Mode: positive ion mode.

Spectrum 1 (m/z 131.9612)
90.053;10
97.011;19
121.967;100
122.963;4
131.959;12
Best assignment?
Reads as inorganic or metal-containing ion. This scan alone may not settle the call. tR 13.8 min.

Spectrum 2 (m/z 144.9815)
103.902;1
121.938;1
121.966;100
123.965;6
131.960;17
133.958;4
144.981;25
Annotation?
Reads as inorganic or metal-containing ion. tR 13.8 min.

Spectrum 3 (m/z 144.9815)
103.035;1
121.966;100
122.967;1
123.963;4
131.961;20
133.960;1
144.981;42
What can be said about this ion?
Reads as inorganic or metal-containing ion. tR 13.8 min.

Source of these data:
Organism or sample type: Citrus sinensis
Acquired on: maXis 4G
Study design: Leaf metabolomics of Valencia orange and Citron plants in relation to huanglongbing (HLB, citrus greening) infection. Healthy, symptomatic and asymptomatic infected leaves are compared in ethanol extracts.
Run details: strain: Valencia orange; material: leaf; extract: ethanol
Project: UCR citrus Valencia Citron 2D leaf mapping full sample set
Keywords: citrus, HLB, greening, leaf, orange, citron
